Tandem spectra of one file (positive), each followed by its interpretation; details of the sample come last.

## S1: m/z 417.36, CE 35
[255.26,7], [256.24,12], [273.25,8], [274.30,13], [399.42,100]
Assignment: Best ion formula, uncertain: C27H46NO2+. The selected precursor is its M+1 isotope peak. It comes off at 28.4 min.

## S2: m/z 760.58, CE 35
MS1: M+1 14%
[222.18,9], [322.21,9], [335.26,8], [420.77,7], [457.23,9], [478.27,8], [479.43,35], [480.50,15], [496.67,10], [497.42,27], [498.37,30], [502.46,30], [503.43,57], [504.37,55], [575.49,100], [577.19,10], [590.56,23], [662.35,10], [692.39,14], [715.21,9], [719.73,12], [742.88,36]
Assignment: Best ion formula, uncertain: C42H81NO8P+. The selected precursor is its M+2 isotope peak. It comes off at 38.9 min.

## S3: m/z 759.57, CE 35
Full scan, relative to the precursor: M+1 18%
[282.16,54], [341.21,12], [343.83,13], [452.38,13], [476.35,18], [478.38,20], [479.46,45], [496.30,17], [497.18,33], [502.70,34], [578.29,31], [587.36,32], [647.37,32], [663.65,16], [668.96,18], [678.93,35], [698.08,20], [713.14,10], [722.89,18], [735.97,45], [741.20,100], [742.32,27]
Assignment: Best ion formula, uncertain: C42H81NO8P+. The selected precursor is its M+1 isotope peak. It comes off at 29.7 min.

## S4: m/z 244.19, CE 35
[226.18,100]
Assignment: Best ion formula, uncertain: C13H26NO3+. It comes off at 29.3 min.

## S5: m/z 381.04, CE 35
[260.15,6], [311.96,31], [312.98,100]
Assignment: Likely inorganic or metal-containing ion. It comes off at 14.9 min.

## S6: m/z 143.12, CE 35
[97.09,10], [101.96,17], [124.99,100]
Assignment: Best ion formula, uncertain: C7H15N2O+. It comes off at 28.3 min.

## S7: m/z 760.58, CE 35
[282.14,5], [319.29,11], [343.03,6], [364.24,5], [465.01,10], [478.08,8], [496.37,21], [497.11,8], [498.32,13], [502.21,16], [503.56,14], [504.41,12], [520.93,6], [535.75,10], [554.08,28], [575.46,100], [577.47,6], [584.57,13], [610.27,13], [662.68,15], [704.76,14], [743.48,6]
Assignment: Best ion formula, uncertain: C42H83NO8P+. This scan alone may not settle the call. It comes off at 37.7 min.

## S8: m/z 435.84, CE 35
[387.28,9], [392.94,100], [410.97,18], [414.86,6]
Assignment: Likely multiply charged ion. Another ion of the same compound would help confirm this. It comes off at 16.2 min.

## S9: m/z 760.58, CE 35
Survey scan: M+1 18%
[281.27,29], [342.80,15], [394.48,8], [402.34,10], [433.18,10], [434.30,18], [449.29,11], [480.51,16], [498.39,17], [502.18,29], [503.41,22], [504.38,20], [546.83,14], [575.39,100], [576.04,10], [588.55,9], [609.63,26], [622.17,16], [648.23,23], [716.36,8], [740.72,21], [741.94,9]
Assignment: Best ion formula, uncertain: C42H83NO8P+. This scan alone may not settle the call. It comes off at 35.5 min.

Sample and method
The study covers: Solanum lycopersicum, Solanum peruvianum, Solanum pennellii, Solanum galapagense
Acquired on: LTQ-FT (Thermo Fisher Scientific)
Sample metadata: cultivar: LA3858; tissue: fruit; organism: Solanum peruvianum
Title: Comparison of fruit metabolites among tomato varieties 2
